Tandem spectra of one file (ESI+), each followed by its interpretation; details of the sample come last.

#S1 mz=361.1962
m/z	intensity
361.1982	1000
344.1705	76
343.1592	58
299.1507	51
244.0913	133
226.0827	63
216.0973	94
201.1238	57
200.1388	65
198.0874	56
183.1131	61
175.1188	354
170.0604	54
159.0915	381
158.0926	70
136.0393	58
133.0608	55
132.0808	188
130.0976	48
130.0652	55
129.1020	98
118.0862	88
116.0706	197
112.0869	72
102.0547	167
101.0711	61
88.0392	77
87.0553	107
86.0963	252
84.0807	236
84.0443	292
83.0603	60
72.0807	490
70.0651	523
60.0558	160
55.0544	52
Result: [M+H]+ of C17H24N6O3; a weak lead is tryptophylarginine, NC(N)=NCCCC(NC(=O)C(N)Cc1c[nH]c2ccccc12)C(=O)O or something close to it. Likely class: Carboxylic acids and derivatives. Estimated probability 0.54. It comes off at 63 s.
Candidates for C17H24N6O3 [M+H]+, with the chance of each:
  54% tryptophylarginine, NC(N)=NCCCC(NC(=O)C(N)Cc1c[nH]c2ccccc12)C(=O)O
  10% N=C(N)NCCCC(N)C(=O)NC(Cc1c[nH]c2ccccc12)C(=O)O
  36% something else
Assigned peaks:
  55.0544 C4H7+
  70.0651 C4H8N+
  72.0807 C4H10N+
  83.0603 C4H7N2+
  84.0443 C4H6NO+
  84.0807 C5H10N+
  86.0963 C5H12N+
  87.0553 C3H7N2O+
  88.0392 C3H6NO2+
  101.0711 C4H9N2O+
  102.0547 C4H8NO2+
  112.0869 C5H10N3+
  116.0706 C5H10NO2+
  118.0862 C5H12NO2+
  129.1020 C6H13N2O+
  130.0652 C9H8N+
  130.0976 C5H12N3O+
  132.0808 C9H10N+
  133.0608 C4H9N2O3+
  136.0393 C7H6NO2+
  158.0926 C6H12N3O2+
  159.0915 C10H11N2+
  170.0604 C11H8NO+
  175.1188 C6H15N4O2+
  183.1131 C9H15N2O2+
  198.0874 C8H12N3O3+
  200.1388 C9H18N3O2+
  201.1238 C9H17N2O3+
  216.0973 C6H12N6O3+•
  299.1507 C16H19N4O2+
  344.1705 C17H22N5O3+
  361.1982 C17H25N6O3+ precursor

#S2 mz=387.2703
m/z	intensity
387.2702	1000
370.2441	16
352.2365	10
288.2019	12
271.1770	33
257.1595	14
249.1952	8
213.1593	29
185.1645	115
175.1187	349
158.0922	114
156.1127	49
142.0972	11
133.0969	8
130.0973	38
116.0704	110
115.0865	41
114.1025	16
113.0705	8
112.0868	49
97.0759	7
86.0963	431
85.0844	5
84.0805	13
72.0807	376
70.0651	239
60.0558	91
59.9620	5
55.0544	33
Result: [M+H]+ of C17H34N6O4; a weak lead is VIR, CCC(C)C(NC(=O)C(N)C(C)C)C(=O)NC(CCCN=C(N)N)C(=O)O or something close to it. Likely class: Polypeptides. Estimated probability 0.52. It comes off at 64 s.
Candidates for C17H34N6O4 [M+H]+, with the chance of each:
  18% VIR, CCC(C)C(NC(=O)C(N)C(C)C)C(=O)NC(CCCN=C(N)N)C(=O)O
  10% valylleucylarginine, CC(C)CC(NC(=O)C(N)C(C)C)C(=O)NC(CCCN=C(N)N)C(=O)O
  72% something else
Assigned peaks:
  55.0544 C4H7+
  70.0651 C4H8N+
  72.0807 C4H10N+
  86.0963 C5H12N+
  112.0868 C5H10N3+
  115.0865 C5H11N2O+
  116.0704 C5H10NO2+
  130.0973 C5H12N3O+
  156.1127 C7H14N3O+
  158.0922 C6H12N3O2+
  175.1187 C6H15N4O2+
  185.1645 C10H21N2O+
  213.1593 C11H21N2O2+
  271.1770 C12H23N4O3+
  387.2702 C17H35N6O4+ precursor

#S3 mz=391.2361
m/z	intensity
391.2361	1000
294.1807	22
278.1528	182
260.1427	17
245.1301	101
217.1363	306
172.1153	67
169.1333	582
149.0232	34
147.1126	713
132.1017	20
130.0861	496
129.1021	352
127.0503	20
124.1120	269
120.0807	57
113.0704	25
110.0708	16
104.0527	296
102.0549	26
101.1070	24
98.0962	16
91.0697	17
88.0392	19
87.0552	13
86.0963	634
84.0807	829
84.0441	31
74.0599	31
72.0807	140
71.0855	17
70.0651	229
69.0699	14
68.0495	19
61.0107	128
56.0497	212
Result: C17H35N4O4S+; most likely C17H34N4O4S as [M+H]+. No structure assigned. Likely class: Polypeptides. Estimated probability 0.99. It comes off at 65 s.
Candidates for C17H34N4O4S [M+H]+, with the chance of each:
  15% Leu-Met-Lys, CSCCC(NC(=O)C(N)CC(C)C)C(=O)NC(CCCCN)C(=O)O
  6% isoleucylmethionyllysine, CCC(C)C(N)C(=O)NC(CCSC)C(=O)NC(CCCCN)C(=O)O
  79% something else
Assigned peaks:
  56.0497 C3H6N+
  61.0107 C2H5S+
  70.0651 C4H8N+
  72.0807 C4H10N+
  84.0807 C5H10N+
  86.0963 C5H12N+
  104.0527 C4H10NS+
  120.0807 C8H10N+
  124.1120 C8H14N+
  129.1021 C6H13N2O+
  130.0861 C6H12NO2+
  147.1126 C6H15N2O2+
  149.0232 C8H5O3+
  169.1333 C9H17N2O+
  172.1153 C9H18NS+
  217.1363 C10H21N2OS+
  278.1528 C11H24N3O3S+
  391.2361 C17H35N4O4S+ precursor

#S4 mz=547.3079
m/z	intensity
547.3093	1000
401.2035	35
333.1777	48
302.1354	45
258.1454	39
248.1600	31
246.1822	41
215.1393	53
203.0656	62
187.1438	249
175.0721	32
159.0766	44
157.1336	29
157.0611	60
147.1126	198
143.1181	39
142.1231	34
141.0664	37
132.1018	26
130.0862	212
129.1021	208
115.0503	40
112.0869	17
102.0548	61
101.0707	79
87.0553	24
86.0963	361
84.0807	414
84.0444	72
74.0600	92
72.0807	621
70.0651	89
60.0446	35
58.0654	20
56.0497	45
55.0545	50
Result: Formula candidates: C23H43N6O9+ (100% of fragment height). Top candidate: [M+H]+ of C23H42N6O9. If C23H43N6O9+: fragments: 401.2035 C17H29N4O7+, 258.1454 C11H20N3O4+, 248.1600 C10H22N3O4+, 215.1393 C10H19N2O3+, 203.0656 C7H11N2O5+, 187.1438 C9H19N2O2+, 159.0766 C6H11N2O3+, 157.1336 C8H17N2O+, 157.0611 C6H9N2O3+, 147.1126 C6H15N2O2+, 143.1181 C7H15N2O+, 142.1231 C8H16NO+, 141.0664 C6H9N2O2+, 132.1018 C6H14NO2+, 130.0862 C6H12NO2+, 129.1021 C6H13N2O+, 115.0503 C4H7N2O2+, 102.0548 C4H8NO2+, 101.0707 C4H9N2O+, 86.0963 C5H12N+, 84.0807 C5H10N+, 84.0444 C4H6NO+, 74.0600 C3H8NO+, 72.0807 C4H10N+, 70.0651 C4H8N+, 60.0446 C2H6NO+, 56.0497 C3H6N+, 55.0545 C4H7+. It comes off at 65 s.

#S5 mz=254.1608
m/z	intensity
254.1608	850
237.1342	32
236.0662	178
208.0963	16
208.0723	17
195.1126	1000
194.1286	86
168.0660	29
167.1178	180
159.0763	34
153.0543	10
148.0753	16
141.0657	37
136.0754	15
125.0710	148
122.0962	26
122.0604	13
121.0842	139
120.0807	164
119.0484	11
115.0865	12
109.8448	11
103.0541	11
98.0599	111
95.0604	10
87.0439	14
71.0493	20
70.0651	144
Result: [M+H]+ of C11H19N5O2; a weak lead is Verpacamide A, NC(N)=NCCCC1NC(=O)C2CCCN2C1=O or something close to it. Likely class: Carboxylic acids and derivatives. Estimated probability 0.56. It comes off at 65 s.
Candidates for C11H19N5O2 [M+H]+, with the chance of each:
  56% Verpacamide A, NC(N)=NCCCC1NC(=O)C2CCCN2C1=O
  44% something else
Assigned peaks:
  70.0651 C4H8N+
  98.0599 C5H8NO+
  120.0807 C8H10N+
  125.0710 C6H9N2O+
  167.1178 C9H15N2O+
  194.1286 C10H16N3O+
  195.1126 C10H15N2O2+
  254.1608 C11H20N5O2+ precursor

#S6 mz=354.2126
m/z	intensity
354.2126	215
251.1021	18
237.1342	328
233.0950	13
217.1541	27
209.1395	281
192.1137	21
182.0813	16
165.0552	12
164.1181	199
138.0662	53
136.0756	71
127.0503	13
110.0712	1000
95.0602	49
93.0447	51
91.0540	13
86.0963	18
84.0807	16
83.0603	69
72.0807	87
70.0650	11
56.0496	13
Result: [M+H]+ of C16H27N5O4; a weak lead is CC(C)C(NC(=O)C(NC(=O)C(N)Cc1cnc[nH]1)C(C)C)C(=O)O or something close to it. Estimated probability 0.68. It comes off at 66 s.
Candidates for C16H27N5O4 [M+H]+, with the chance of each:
  68% CC(C)C(NC(=O)C(NC(=O)C(N)Cc1cnc[nH]1)C(C)C)C(=O)O
  32% something else
Assigned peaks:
  72.0807 C4H10N+
  83.0603 C4H7N2+
  93.0447 C5H5N2+
  95.0602 C5H7N2+
  110.0712 C5H8N3+
  136.0756 C8H10NO+
  138.0662 C6H8N3O+
  164.1181 C9H14N3+
  209.1395 C10H17N4O+
  237.1342 C11H17N4O2+
  354.2126 C16H28N5O4+ precursor

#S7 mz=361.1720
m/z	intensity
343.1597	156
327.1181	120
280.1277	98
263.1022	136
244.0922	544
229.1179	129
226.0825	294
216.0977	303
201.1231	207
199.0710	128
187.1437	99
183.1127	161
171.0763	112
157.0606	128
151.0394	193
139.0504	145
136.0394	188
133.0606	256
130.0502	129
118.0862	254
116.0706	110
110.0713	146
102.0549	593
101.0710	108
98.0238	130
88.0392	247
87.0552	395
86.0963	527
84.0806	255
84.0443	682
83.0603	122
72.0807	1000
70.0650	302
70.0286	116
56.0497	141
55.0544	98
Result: [M+H]+ of C14H24N4O7; a weak lead is Asp-Gln-Val, CC(C)C(NC(=O)C(CCC(N)=O)NC(=O)C(N)CC(=O)O)C(=O)O or something close to it. Estimated probability 0.51. It comes off at 68 s.
Assigned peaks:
  55.0544 C4H7+
  56.0497 C3H6N+
  70.0286 C3H4NO+
  70.0650 C4H8N+
  72.0807 C4H10N+
  83.0603 C4H7N2+
  84.0443 C4H6NO+
  84.0806 C5H10N+
  86.0963 C5H12N+
  87.0552 C3H7N2O+
  88.0392 C3H6NO2+
  98.0238 C4H4NO2+
  101.0710 C4H9N2O+
  102.0549 C4H8NO2+
  110.0713 C5H8N3+
  116.0706 C5H10NO2+
  118.0862 C5H12NO2+
  130.0502 C5H8NO3+
  133.0606 C4H9N2O3+
  136.0394 C7H6NO2+
  139.0504 C6H7N2O2+
  151.0394 C8H7O3+
  157.0606 C6H9N2O3+
  171.0763 C7H11N2O3+
  183.1127 C9H15N2O2+
  187.1437 C9H19N2O2+
  199.0710 C8H11N2O4+
  201.1231 C9H17N2O3+
  216.0977 C8H14N3O4+
  226.0825 C9H12N3O4+
  229.1179 C10H17N2O4+
  244.0922 C9H14N3O5+
  263.1022 C13H15N2O4+
  343.1597 C14H23N4O6+

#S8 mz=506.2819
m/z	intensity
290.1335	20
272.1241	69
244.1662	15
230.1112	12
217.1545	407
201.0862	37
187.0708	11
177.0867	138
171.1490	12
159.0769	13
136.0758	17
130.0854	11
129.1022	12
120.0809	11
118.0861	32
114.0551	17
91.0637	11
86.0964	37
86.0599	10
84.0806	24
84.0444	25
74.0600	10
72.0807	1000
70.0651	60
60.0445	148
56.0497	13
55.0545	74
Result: By mass alone: 72.0807 C4H10N+, 70.0651 C4H8N+, 60.0445 C2H6NO+, 55.0545 C4H7+. It comes off at 73 s.

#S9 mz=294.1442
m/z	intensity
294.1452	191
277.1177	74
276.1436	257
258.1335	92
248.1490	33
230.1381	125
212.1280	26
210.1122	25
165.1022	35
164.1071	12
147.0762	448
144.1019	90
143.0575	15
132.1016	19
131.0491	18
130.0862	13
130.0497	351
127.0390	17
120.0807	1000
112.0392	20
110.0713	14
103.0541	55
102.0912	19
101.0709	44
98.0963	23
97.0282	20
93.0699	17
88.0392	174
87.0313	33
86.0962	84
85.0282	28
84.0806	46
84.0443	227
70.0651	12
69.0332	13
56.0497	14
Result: [M+H]+ of C14H19N3O4; a weak lead is Phe-Gln, NC(=O)CCC(NC(=O)C(N)Cc1ccccc1)C(=O)O or something close to it. Likely class: Carboxylic acids and derivatives. Estimated probability 0.62. It comes off at 74 s.
Candidates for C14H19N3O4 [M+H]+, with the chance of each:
  62% Phe-Gln, NC(=O)CCC(NC(=O)C(N)Cc1ccccc1)C(=O)O
  38% something else
Assigned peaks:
  84.0443 C4H6NO+
  84.0806 C5H10N+
  86.0962 C5H12N+
  88.0392 C3H6NO2+
  101.0709 C4H9N2O+
  103.0541 C8H7+
  120.0807 C8H10N+
  130.0497 C5H8NO3+
  144.1019 C7H14NO2+
  147.0762 C5H11N2O3+
  277.1177 C14H17N2O4+
  294.1452 C14H20N3O4+ precursor

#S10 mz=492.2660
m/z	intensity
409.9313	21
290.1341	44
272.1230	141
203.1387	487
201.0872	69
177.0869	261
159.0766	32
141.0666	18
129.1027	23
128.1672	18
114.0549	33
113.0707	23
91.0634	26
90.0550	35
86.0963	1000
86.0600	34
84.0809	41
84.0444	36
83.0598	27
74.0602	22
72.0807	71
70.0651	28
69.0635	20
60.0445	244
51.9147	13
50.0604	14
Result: By mass alone: 86.0963 C5H12N+, 72.0807 C4H10N+, 60.0445 C2H6NO+. Often a marker: 86.0963 (leucine or isoleucine immonium); isomers are possible. It comes off at 74 s.

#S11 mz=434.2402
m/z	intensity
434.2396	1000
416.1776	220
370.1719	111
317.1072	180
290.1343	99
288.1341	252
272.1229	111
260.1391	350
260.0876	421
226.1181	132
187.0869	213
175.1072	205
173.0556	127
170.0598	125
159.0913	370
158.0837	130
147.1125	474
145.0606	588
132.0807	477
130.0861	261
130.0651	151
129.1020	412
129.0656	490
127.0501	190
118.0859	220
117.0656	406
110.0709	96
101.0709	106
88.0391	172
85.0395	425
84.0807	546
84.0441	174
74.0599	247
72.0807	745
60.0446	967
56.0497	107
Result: By mass alone: 173.0556 C6H9N2O4+, 159.0913 C10H11N2+, 147.1125 C6H15N2O2+, 145.0606 C5H9N2O3+, 132.0807 C9H10N+, 130.0861 C6H12NO2+, 130.0651 C9H8N+, 129.1020 C6H13N2O+, 129.0656 C5H9N2O2+, 127.0501 C5H7N2O2+, 118.0859 C5H12NO2+, 117.0656 C4H9N2O2+, 110.0709 C5H8N3+, 101.0709 C4H9N2O+, 88.0391 C3H6NO2+, 85.0395 C3H5N2O+, 84.0807 C5H10N+, 84.0441 C4H6NO+, 74.0599 C3H8NO+, 72.0807 C4H10N+, 60.0446 C2H6NO+, 56.0497 C3H6N+. Often a marker: 159.0913 (tryptophan immonium), 130.0651 (indole methylene), 84.0807 (lysine or pipecolate immonium); isomers are possible. Formula candidates: C19H37N3O6P+ (88% of fragment height). It comes off at 75 s.

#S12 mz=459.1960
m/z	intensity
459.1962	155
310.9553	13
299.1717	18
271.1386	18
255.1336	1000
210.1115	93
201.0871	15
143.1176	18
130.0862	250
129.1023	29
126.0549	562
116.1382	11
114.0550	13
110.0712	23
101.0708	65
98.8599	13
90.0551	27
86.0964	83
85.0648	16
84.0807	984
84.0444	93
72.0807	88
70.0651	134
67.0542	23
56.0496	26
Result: By mass alone: 130.0862 C6H12NO2+, 126.0549 C6H8NO2+, 101.0708 C4H9N2O+, 86.0964 C5H12N+, 84.0807 C5H10N+, 84.0444 C4H6NO+, 72.0807 C4H10N+, 70.0651 C4H8N+. Often a marker: 84.0807 (lysine or pipecolate immonium); isomers are possible. Formula candidates: C20H31N2O10+ (98% of fragment height). It comes off at 77 s.

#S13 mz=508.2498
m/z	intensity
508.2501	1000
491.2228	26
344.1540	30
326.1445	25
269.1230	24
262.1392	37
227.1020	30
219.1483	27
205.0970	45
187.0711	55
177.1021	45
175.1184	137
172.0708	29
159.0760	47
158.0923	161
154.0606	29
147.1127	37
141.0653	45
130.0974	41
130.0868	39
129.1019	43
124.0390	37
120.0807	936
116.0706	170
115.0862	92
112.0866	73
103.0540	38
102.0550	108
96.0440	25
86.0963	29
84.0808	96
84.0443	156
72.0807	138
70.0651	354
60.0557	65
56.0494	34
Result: Formula candidates: C21H38N3O11+ (92% of fragment height). If C21H38N3O11+: fragment formulas: 205.0970 C11H13N2O2+, 187.0711 C7H11N2O4+, 177.1021 C10H13N2O+, 159.0760 C6H11N2O3+, 158.0923 C6H12N3O2+, 141.0653 C6H9N2O2+, 130.0974 C5H12N3O+, 130.0868 C6H12NO2+, 129.1019 C6H13N2O+, 120.0807 C8H10N+, 116.0706 C5H10NO2+, 115.0862 C5H11N2O+, 112.0866 C5H10N3+, 103.0540 C8H7+, 102.0550 C4H8NO2+, 84.0808 C5H10N+, 84.0443 C4H6NO+, 72.0807 C4H10N+, 70.0651 C4H8N+. It comes off at 78 s.

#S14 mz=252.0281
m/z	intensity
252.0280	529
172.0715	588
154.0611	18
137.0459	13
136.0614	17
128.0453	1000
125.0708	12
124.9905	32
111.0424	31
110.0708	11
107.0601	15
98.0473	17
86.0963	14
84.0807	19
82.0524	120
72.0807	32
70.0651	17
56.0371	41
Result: Likely 2-(2-methyl-5-nitroimidazol-1-yl)ethyl hydrogen sulfate, Cc1ncc([N+](=O)[O-])n1CCOS(=O)(=O)O (C6H9N3O6S, [M+H]+). Likely class: Azoles. Estimated probability 0.78. It comes off at 80 s.
Candidates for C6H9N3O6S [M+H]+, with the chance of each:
  78% 2-(2-methyl-5-nitroimidazol-1-yl)ethyl hydrogen sulfate, Cc1ncc([N+](=O)[O-])n1CCOS(=O)(=O)O
  22% something else
Assigned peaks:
  128.0453 C4H6N3O2+ (*n1c([N+](=O)[O-])cnc1C)
  172.0715 C6H10N3O3+ (*OCCn1c([N+](=O)[O-])cnc1C)
  252.0280 C6H10N3O6S+ precursor

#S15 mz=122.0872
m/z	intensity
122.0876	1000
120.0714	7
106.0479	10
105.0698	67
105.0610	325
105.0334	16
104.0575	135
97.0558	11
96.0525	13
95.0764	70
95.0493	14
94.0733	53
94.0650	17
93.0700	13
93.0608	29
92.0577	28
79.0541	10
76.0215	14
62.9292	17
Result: Neutral losses: NH3 to 105.0610, HCN to 95.0764. It comes off at 80 s.

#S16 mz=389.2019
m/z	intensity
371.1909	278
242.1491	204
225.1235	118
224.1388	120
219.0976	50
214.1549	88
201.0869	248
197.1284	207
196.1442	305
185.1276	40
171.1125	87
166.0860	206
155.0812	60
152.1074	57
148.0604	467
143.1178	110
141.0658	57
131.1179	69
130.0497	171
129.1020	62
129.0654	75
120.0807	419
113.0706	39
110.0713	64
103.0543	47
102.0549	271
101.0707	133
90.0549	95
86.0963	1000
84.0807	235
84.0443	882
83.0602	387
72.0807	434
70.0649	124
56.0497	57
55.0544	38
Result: [M+H]+ of C16H28N4O7; a weak lead is Gln-Leu-Glu, CC(C)CC(NC(=O)C(N)CCC(N)=O)C(=O)NC(CCC(=O)O)C(=O)O or something close to it. Estimated probability 0.52. It comes off at 81 s.
Candidates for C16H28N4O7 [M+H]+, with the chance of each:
  41% Gln-Leu-Glu, CC(C)CC(NC(=O)C(N)CCC(N)=O)C(=O)NC(CCC(=O)O)C(=O)O
  4% Gln-Ile-Glu, CCC(C)C(NC(=O)C(N)CCC(N)=O)C(=O)NC(CCC(=O)O)C(=O)O
  55% something else
Assigned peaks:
  56.0497 C3H6N+
  70.0649 C4H8N+
  72.0807 C4H10N+
  83.0602 C4H7N2+
  84.0443 C4H6NO+
  84.0807 C5H10N+
  86.0963 C5H12N+
  90.0549 C3H8NO2+
  101.0707 C4H9N2O+
  102.0549 C4H8NO2+
  103.0543 C8H7+
  110.0713 C5H8N3+
  120.0807 C8H10N+
  129.0654 C5H9N2O2+
  129.1020 C6H13N2O+
  130.0497 C5H8NO3+
  131.1179 C6H15N2O+
  141.0658 C6H9N2O2+
  143.1178 C7H15N2O+
  148.0604 C5H10NO4+
  152.1074 C9H14NO+
  155.0812 C7H11N2O2+
  166.0860 C9H12NO2+
  171.1125 C8H15N2O2+
  185.1276 C9H17N2O2+
  196.1442 C10H18N3O+
  197.1284 C10H17N2O2+
  201.0869 C8H13N2O4+
  214.1549 C10H20N3O2+
  219.0976 C8H15N2O5+
  224.1388 C11H18N3O2+
  225.1235 C11H17N2O3+
  242.1491 C11H20N3O3+
  371.1909 C16H27N4O6+

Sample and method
Organism or sample type: Mus musculus
MS platform: Q Exactive
Preparation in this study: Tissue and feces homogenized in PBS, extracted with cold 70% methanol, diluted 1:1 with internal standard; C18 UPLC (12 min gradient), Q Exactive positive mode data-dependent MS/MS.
Sample metadata: material: cecum; extract: 70% methanol
Study: BAAT knockout mouse metabolome
Repository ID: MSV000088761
